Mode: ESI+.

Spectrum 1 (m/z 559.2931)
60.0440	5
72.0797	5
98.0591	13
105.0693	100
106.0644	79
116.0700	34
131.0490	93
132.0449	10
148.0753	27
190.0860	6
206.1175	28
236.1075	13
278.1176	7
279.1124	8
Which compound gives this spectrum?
Tentative composition C32H39N4O5+. Retention 4.4 min.
Peaks: 60.0440: C2H6NO+; 72.0797: C4H10N+; 98.0591: C5H8NO+; 105.0693: C8H9+; 106.0644: C7H8N+; 116.0700: C5H10NO2+; 131.0490: C9H7O+; 132.0449: C8H6NO+; 148.0753: C9H10NO+; 190.0860: C11H12NO2+; 206.1175: C12H16NO2+; 236.1075: C16H14NO+; 278.1176: C18H16NO2+; 279.1124: C17H15N2O2+

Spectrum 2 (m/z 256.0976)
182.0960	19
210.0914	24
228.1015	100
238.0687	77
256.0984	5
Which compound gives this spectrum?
Tentative composition C15H14NO3+. Retention 4.4 min.
Peaks: 182.0960: C13H12N+ (C2H2O3 lost); 210.0914: C14H12NO+ (CH2O2 lost); 228.1015: C14H14NO2+ (CO lost); 256.0984: C15H14NO3+ precursor
Ranked candidates for C15H13NO3 [M+H]+: 0.39 O=Cc1ccc2n1C(Cc1ccccc1)C(=O)OC2; 0.61 other

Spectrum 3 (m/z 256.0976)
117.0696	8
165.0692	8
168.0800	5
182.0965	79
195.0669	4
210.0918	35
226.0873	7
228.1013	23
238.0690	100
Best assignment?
Tentative composition C15H14NO3+. Retention 4.4 min.
Peaks: 117.0696: C9H9+; 165.0692: C13H9+ (C2H5NO3 lost); 168.0800: C12H10N+ (C3H4O3 lost); 182.0965: C13H12N+ (C2H2O3 lost); 210.0918: C14H12NO+ (CH2O2 lost); 228.1013: C14H14NO2+ (CO lost)
Ranked candidates for C15H13NO3 [M+H]+: 0.39 O=Cc1ccc2n1C(Cc1ccccc1)C(=O)OC2; 0.61 other

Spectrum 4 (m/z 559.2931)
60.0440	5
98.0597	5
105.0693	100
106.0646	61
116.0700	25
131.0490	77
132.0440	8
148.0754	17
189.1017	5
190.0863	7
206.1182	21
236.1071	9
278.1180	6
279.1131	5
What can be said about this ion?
Tentative composition C32H39N4O5+. Retention 4.4 min.
Peaks: 60.0440: C2H6NO+; 98.0597: C5H8NO+; 105.0693: C8H9+; 106.0646: C7H8N+; 116.0700: C5H10NO2+; 131.0490: C9H7O+; 132.0440: C8H6NO+; 148.0754: C9H10NO+; 189.1017: C11H13N2O+; 190.0863: C11H12NO2+; 206.1182: C12H16NO2+; 236.1071: C16H14NO+; 278.1180: C18H16NO2+; 279.1131: C17H15N2O2+

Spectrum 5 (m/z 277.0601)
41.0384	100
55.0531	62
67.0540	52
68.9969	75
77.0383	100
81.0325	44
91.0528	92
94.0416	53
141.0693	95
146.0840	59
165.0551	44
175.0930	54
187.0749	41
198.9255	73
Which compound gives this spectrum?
Composition C14H10N2NaO3+; not identified further. This ion alone may not settle the call. Retention 4.4 min.

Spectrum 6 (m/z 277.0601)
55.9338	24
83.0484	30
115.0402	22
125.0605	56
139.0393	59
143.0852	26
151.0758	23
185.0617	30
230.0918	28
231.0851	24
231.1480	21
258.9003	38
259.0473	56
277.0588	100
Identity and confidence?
Composition C14H10N2NaO3+; not identified further. This ion alone may not settle the call. Retention 4.5 min.

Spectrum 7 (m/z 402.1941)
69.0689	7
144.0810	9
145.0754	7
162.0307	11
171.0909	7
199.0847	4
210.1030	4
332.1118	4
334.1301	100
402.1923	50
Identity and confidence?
Ion C23H24N5O2+, likely [M+H]+ of C23H23N5O2; structure open. Retention 4.5 min.
Peaks: 69.0689: C5H9+; 144.0810: C10H10N+; 145.0754: C9H9N2+; 171.0909: C11H11N2+; 210.1030: C13H12N3+; 332.1118: C18H14N5O2+ (C5H10 lost); 334.1301: C18H16N5O2+ (C5H8 lost); 402.1923: C23H24N5O2+ precursor
Ranked candidates for C23H23N5O2 [M+H]+: 0.06 C=CC(C)(C)n1cnc(C=C2NC(=O)C3Cc4c([nH]c5ccccc45)CN3C2=O)c1 (in silico); 0.05 C=CC(C)(C)C12C=c3c(O)nc(=Cc4cnc[nH]4)c(=O)n3C1N(C)c1ccccc12 (in silico); 0.89 other

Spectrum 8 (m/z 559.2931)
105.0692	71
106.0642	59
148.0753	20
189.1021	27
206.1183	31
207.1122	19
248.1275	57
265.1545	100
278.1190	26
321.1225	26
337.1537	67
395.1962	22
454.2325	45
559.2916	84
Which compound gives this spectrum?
Ion C32H39N4O5+, likely [M+H]+ of C32H38N4O5; structure open. Retention 4.5 min.
Peaks: 105.0692: C8H9+; 106.0642: C7H8N+; 148.0753: C9H10NO+; 189.1021: C11H13N2O+; 206.1183: C12H16NO2+; 207.1122: C11H15N2O2+; 248.1275: C14H18NO3+; 265.1545: C14H21N2O3+; 321.1225: C19H17N2O3+; 337.1537: C20H21N2O3+; 395.1962: C23H27N2O4+; 454.2325: C25H32N3O5+; 559.2916: C32H39N4O5+ precursor
Ranked candidates for C32H38N4O5 [M+H]+: 0.20 CC(C)C(NC(=O)CC(NC(=O)CC(NC(=O)CC(N)c1ccccc1)c1ccccc1)c1ccccc1)C(=O)O (in silico); 0.80 other

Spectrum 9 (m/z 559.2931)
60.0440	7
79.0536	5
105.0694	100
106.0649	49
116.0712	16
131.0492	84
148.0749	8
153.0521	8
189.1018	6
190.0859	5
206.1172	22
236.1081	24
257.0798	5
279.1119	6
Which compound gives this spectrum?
Tentative composition C32H39N4O5+. Retention 4.5 min.
Peaks: 60.0440: C2H6NO+; 79.0536: C6H7+; 105.0694: C8H9+; 106.0649: C7H8N+; 116.0712: C5H10NO2+; 131.0492: C9H7O+; 148.0749: C9H10NO+; 189.1018: C11H13N2O+; 190.0859: C11H12NO2+; 206.1172: C12H16NO2+; 279.1119: C17H15N2O2+

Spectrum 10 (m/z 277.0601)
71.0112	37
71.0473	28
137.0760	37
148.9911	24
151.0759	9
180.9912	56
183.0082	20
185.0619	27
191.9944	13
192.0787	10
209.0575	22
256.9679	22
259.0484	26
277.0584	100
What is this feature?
Composition C14H10N2NaO3+; not identified further. This ion alone may not settle the call. Retention 4.5 min.

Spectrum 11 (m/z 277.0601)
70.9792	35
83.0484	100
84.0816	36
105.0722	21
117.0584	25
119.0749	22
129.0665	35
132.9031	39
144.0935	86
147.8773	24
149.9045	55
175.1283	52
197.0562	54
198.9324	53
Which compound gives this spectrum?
Composition C14H10N2NaO3+; not identified further. This ion alone may not settle the call. Much of the strong signal is not assigned to this ion. Retention 4.5 min.

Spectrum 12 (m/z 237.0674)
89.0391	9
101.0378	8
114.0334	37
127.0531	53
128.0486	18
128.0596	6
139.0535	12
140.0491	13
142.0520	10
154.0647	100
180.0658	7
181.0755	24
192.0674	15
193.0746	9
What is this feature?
Ion C14H9N2O2+, likely [M+H]+ of C14H8N2O2; structure open. Retention 4.5 min.
Peaks: 89.0391: C7H5+; 101.0378: C8H5+; 127.0531: C10H7+; 128.0486: C9H6N+; 139.0535: C11H7+ (C3H2N2O2 lost); 140.0491: C10H6N+ (C4H3NO2 lost); 142.0520: C9H6N2+•; 154.0647: C11H8N+ (C3HNO2 lost); 181.0755: C12H9N2+ (C2O2 lost); 192.0674: C13H8N2+•; 193.0746: C13H9N2+ (CO2 lost)
Ranked candidates for C14H8N2O2 [M+H]+: 0.19 indazolo[2,3-a][3,1]benzoxazin-5-one, O=c1oc2c3ccccc3nn2c2ccccc12; 0.15 Quinolactacide, O=C1c2c([nH]c3ccccc3c2=O)-c2cccn21; 0.66 other

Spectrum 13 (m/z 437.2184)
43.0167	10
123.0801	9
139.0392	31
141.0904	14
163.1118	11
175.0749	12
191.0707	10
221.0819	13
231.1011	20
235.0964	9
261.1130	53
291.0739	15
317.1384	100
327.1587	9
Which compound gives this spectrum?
Ion C23H33O8+, likely [M+H]+ of C23H32O8; structure open. This scan alone may not settle the call. Retention 4.5 min.
Peaks: 43.0167: C2H3O+; 123.0801: C8H11O+; 139.0392: C7H7O3+; 141.0904: C8H13O2+; 163.1118: C11H15O+; 175.0749: C11H11O2+; 191.0707: C11H11O3+; 231.1011: C14H15O3+; 235.0964: C13H15O4+; 261.1130: C15H17O4+; 317.1384: C18H21O5+; 327.1587: C20H23O4+

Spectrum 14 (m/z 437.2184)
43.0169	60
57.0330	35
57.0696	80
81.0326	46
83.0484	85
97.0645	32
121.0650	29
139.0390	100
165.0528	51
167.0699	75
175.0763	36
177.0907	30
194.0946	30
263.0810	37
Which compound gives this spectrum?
Ion C23H33O8+, likely [M+H]+ of C23H32O8; structure open. This scan alone may not settle the call. Retention 4.5 min.
Peaks: 43.0169: C2H3O+; 57.0330: C3H5O+; 57.0696: C4H9+; 81.0326: C5H5O+; 83.0484: C5H7O+; 97.0645: C6H9O+; 121.0650: C8H9O+; 139.0390: C7H7O3+; 167.0699: C9H11O3+; 177.0907: C11H13O2+; 194.0946: C11H14O3+•

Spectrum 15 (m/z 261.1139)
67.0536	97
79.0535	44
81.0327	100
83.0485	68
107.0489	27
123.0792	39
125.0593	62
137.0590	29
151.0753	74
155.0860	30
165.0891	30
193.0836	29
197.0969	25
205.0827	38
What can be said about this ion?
Ion C15H17O4+, likely [M+H]+ of C15H16O4; structure open. Retention 4.5 min.
Peaks: 67.0536: C5H7+; 79.0535: C6H7+; 81.0327: C5H5O+; 83.0485: C5H7O+; 107.0489: C7H7O+; 123.0792: C8H11O+; 125.0593: C7H9O2+; 137.0590: C8H9O2+; 151.0753: C9H11O2+; 155.0860: C12H11+; 197.0969: C14H13O+ (CH2O2 + H2O lost)
Ranked candidates for C15H16O4 [M+H]+: 0.18 Citreopyrone D, COc1cc(=O)oc(C=CC=CC=CC(C)=O)c1C; 0.82 other

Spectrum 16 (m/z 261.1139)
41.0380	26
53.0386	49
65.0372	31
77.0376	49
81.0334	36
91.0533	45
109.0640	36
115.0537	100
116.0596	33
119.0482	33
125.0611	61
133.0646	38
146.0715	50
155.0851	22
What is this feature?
Losses from the precursor: C6H10O4 to 115.0537. Fragments with one fitting formula: 155.0851 C12H11+, 115.0537 C9H7+, 91.0533 C7H7+, 53.0386 C4H5+, 41.0380 C3H5+. Possible markers: 91.0533 (benzyl or tropylium). Retention 4.5 min.

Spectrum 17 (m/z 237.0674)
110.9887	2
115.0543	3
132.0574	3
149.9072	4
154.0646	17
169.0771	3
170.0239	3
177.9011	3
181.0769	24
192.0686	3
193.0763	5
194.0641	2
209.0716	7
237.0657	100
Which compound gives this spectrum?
Ion C14H9N2O2+, likely [M+H]+ of C14H8N2O2; structure open. Retention 4.6 min.

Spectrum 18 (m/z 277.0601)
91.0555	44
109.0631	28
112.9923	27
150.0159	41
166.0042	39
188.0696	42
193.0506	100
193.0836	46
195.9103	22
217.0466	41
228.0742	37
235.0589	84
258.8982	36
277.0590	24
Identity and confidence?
Composition C14H10N2NaO3+; not identified further. This ion alone may not settle the call. Retention 4.6 min.

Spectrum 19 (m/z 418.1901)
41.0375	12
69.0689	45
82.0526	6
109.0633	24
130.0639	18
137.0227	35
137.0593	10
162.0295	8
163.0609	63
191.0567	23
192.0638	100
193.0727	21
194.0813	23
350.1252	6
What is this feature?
Likely C=CC(C)(C)C12CC3C(=O)NC(=Cc4c[nH]cn4)C(=O)N3C1N(C=O)c1ccccc12 (C23H23N5O3, [M+H]+). Class: Indoles and derivatives. Retention 4.6 min.
Peaks: 41.0375: C3H5+; 69.0689: C5H9+ from *C(C)(C)C=C; 109.0633: C5H7N3+•; 130.0639: C9H8N+; 137.0227: C7H5O3+; 137.0593: C8H9O2+; 162.0295: C7H4N3O2+; 163.0609: C7H7N4O+; 191.0567: C8H7N4O2+; 194.0813: C10H12NO3+; 350.1252: C18H16N5O3+ (C5H8 lost)
Ranked candidates for C23H23N5O3 [M+H]+: 0.74 C=CC(C)(C)C12CC3C(=O)NC(=Cc4c[nH]cn4)C(=O)N3C1N(C=O)c1ccccc12; 0.26 other

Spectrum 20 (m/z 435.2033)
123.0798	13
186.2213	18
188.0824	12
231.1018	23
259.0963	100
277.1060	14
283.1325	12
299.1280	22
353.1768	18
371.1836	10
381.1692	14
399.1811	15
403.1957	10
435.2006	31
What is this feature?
Ion C23H31O8+, likely [M+H]+ of C23H30O8; structure open. Retention 4.6 min.
Peaks: 123.0798: C8H11O+; 188.0824: C12H12O2+•; 231.1018: C14H15O3+; 259.0963: C15H15O4+; 277.1060: C15H17O5+; 283.1325: C18H19O3+; 299.1280: C18H19O4+; 371.1836: C22H27O5+ (CH2O2 + H2O lost); 381.1692: C23H25O5+ (3 H2O lost); 399.1811: C23H27O6+ (2 H2O lost); 435.2006: C23H31O8+ precursor

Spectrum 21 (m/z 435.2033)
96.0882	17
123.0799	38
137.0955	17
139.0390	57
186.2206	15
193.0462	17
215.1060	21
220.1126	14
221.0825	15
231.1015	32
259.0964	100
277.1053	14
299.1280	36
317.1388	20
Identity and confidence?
Fragments with one fitting formula: 139.0390 C7H7O3+. Retention 4.6 min.

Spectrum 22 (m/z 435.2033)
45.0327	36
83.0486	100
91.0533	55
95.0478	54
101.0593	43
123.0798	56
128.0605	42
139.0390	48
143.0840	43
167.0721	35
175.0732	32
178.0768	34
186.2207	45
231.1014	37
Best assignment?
Tentative composition C23H31O8+. Retention 4.6 min.
Peaks: 45.0327: C2H5O+; 83.0486: C5H7O+; 91.0533: C7H7+; 95.0478: C6H7O+; 101.0593: C5H9O2+; 123.0798: C8H11O+; 139.0390: C7H7O3+; 178.0768: C14H10+•; 231.1014: C14H15O3+

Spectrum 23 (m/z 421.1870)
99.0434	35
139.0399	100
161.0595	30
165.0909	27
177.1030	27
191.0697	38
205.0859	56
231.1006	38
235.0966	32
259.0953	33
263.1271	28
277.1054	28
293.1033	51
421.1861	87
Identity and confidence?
Tentative composition C22H29O8+. Retention 4.6 min.
Peaks: 99.0434: C5H7O2+; 161.0595: C10H9O2+; 165.0909: C10H13O2+; 191.0697: C11H11O3+; 205.0859: C12H13O3+; 231.1006: C14H15O3+; 235.0966: C13H15O4+; 259.0953: C15H15O4+; 263.1271: C15H19O4+; 277.1054: C15H17O5+; 421.1861: C22H29O8+ precursor

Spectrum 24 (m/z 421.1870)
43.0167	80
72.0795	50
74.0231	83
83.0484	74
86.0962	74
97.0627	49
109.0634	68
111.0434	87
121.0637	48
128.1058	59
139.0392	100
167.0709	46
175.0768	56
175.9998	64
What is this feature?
Fragments with one fitting formula: 139.0392 C7H7O3+, 86.0962 C5H12N+, 74.0231 C2H4NO2+, 72.0795 C4H10N+, 43.0167 C2H3O+. Possible markers: 86.0962 (leucine or isoleucine immonium). Retention 4.6 min.

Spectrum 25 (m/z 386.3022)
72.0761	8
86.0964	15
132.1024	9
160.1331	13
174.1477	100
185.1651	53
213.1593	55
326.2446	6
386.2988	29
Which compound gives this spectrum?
Ion C20H40N3O4+, likely [M+H]+ of C20H39N3O4; structure open. This scan alone may not settle the call. Retention 4.6 min.
Peaks: 86.0964: C5H12N+; 132.1024: C6H14NO2+; 160.1331: C8H18NO2+; 174.1477: C9H20NO2+; 185.1651: C10H21N2O+; 213.1593: C11H21N2O2+; 386.2988: C20H40N3O4+ precursor

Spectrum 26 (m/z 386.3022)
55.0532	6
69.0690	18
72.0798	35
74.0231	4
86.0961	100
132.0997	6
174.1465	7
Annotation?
Ion C20H40N3O4+, likely [M+H]+ of C20H39N3O4; structure open. This scan alone may not settle the call. Retention 4.6 min.
Peaks: 55.0532: C4H7+; 69.0690: C5H9+; 72.0798: C4H10N+; 74.0231: C2H4NO2+; 86.0961: C5H12N+

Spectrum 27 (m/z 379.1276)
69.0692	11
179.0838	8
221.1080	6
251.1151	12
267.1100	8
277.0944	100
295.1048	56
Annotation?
Tentative composition C19H20N2NaO5+. This ion alone may not settle the call. Retention 4.7 min.
Peaks: 69.0692: C5H9+; 221.1080: C15H13N2+; 251.1151: C14H16N2NaO+; 267.1100: C14H16N2NaO2+; 277.0944: C15H14N2NaO2+; 295.1048: C15H16N2NaO3+ (C4H4O2 lost)

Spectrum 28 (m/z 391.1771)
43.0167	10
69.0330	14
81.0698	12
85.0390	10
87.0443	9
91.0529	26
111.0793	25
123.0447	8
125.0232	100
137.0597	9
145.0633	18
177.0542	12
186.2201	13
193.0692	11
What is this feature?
Tentative composition C21H27O7+. Retention 4.7 min.
Peaks: 43.0167: C2H3O+; 69.0330: C4H5O+; 81.0698: C6H9+; 87.0443: C4H7O2+; 91.0529: C7H7+; 111.0793: C7H11O+; 123.0447: C7H7O2+; 125.0232: C6H5O3+; 137.0597: C8H9O2+; 145.0633: C10H9O+; 177.0542: C10H9O3+; 193.0692: C7H13O6+

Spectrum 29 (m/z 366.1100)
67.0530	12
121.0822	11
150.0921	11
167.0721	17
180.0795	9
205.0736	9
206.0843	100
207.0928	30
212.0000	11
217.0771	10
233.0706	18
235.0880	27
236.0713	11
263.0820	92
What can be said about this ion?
Tentative composition C19H16N3O5+. Retention 4.7 min.
Peaks: 67.0530: C5H7+; 167.0721: C12H9N+•; 180.0795: C13H10N+; 206.0843: C14H10N2+•; 233.0706: C15H9N2O+; 236.0713: C15H10NO2+; 263.0820: C16H11N2O2+
Ranked candidates for C19H15N3O5 [M+H]+: 0.20 O=C(O)CNC(=O)c1cccc(Nc2c(Nc3ccccc3)c(=O)c2=O)c1; 0.04 NC(=O)C(=O)c1c2n(c3ccnc(OCC(=O)O)c13)Cc1ccccc1C2; 0.76 other

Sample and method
Listed for the study as a whole: Aspergillus parvulus, Aspergillus christenseniae, Talaromyces islandicus, Penicillium cf. griseofulvum
Mass spectrometer: 6545 Q-TOF LC/MS
Title: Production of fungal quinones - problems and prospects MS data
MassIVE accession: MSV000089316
